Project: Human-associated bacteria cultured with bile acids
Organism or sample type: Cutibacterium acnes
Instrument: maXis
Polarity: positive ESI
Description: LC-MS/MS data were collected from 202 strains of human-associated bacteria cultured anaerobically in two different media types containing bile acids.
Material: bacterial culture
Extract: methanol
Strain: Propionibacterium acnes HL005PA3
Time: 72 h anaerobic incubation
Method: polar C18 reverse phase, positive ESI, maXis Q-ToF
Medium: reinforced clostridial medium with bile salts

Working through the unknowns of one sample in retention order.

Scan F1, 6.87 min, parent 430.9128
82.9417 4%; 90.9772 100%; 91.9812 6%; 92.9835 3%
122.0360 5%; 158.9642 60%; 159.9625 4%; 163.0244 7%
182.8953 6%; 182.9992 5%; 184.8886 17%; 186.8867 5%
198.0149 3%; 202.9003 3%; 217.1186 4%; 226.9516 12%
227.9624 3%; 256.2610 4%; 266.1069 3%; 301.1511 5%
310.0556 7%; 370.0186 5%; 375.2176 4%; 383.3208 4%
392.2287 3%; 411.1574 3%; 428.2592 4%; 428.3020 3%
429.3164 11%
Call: Probably not a sample metabolite as such: salt cluster ion, C6H6O12Na7+.

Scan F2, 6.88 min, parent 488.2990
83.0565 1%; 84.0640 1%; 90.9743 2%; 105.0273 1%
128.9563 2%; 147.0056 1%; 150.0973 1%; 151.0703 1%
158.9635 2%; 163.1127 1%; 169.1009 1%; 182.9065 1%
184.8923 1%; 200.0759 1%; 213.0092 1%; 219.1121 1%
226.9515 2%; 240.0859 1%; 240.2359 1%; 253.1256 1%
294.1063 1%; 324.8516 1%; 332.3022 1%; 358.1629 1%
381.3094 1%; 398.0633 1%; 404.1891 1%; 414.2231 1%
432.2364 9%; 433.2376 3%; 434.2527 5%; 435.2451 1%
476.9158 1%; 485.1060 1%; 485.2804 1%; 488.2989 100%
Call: Tentative composition C26H43NNaO6+.

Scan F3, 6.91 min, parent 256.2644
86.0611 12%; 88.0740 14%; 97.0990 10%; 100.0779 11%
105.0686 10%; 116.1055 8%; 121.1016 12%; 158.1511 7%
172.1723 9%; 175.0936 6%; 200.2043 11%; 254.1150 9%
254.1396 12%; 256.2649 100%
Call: Composition C16H34NO+; not identified further. This scan alone may not settle the call.

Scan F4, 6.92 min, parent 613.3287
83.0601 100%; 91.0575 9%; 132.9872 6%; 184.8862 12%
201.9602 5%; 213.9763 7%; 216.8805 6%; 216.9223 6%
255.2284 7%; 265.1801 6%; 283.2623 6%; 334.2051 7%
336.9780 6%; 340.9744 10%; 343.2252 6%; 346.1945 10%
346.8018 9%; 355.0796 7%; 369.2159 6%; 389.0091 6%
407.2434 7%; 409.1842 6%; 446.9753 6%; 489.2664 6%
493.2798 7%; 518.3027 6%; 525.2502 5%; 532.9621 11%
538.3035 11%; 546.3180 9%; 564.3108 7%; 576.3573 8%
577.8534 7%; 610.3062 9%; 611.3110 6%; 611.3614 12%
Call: Tentative composition C34H37N12+. This scan alone may not settle the call.
Annotated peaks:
m/z 538.3035 C28H34N12+•
m/z 525.2502 C32H29N8+ (loss of C2H8N4)
m/z 407.2434 C20H27N10+
m/z 334.2051 C20H24N5+
m/z 83.0601 C4H7N2+

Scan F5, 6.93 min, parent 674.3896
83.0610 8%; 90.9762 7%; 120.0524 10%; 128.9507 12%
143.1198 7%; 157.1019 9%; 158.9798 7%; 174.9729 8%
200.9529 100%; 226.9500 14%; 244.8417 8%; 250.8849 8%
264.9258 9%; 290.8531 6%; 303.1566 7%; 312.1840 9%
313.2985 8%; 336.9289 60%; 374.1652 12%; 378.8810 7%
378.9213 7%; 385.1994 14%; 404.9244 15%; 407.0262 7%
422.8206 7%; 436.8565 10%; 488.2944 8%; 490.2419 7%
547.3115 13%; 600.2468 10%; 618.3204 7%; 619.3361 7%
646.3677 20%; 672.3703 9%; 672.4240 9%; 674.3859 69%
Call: Low-mass fragments fit 157.1019 C12H13+, 83.0610 C4H7N2+.

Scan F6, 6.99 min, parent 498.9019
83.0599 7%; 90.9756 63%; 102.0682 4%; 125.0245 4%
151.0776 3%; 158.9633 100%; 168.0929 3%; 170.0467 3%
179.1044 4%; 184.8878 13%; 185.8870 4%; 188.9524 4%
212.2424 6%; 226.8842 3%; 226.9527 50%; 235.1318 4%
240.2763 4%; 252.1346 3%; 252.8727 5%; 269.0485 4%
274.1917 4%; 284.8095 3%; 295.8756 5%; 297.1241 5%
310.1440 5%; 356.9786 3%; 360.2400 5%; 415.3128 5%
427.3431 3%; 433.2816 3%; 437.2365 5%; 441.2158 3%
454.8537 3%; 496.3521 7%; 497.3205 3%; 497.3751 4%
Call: Likely inorganic or metal-containing ion.

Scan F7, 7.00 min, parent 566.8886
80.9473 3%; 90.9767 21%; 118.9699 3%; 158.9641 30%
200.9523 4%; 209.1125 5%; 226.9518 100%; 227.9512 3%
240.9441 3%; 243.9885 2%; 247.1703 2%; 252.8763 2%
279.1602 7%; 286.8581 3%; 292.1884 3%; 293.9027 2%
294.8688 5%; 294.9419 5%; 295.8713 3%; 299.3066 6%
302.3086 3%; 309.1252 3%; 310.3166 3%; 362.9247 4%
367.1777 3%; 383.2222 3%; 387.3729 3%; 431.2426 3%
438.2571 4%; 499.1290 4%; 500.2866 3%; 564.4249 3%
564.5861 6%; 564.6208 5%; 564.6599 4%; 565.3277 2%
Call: Likely inorganic or metal-containing ion.

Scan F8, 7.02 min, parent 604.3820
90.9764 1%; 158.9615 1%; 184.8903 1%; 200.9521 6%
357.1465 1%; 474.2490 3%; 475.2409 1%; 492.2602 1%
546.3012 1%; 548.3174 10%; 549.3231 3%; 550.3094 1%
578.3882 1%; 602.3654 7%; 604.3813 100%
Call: Tentative formulas, best first: C32H55NNaO8+ (score 0.16, explains 62%).

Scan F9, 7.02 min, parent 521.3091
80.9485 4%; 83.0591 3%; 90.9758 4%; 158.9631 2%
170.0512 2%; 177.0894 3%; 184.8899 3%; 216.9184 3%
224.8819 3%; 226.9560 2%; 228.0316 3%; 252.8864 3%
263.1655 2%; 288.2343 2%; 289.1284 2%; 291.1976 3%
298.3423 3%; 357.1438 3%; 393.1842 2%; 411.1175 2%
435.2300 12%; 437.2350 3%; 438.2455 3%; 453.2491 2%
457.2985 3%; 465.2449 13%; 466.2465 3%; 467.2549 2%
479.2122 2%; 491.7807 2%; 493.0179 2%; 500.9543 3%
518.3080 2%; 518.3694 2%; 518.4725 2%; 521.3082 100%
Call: Neutral losses: C4H8 to 465.2449, C5H8 to 453.2491.

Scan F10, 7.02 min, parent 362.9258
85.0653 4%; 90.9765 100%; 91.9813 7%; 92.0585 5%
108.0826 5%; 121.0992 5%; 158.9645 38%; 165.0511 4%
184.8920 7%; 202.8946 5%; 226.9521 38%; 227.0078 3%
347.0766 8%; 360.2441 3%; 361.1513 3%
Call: Likely inorganic or metal-containing ion.
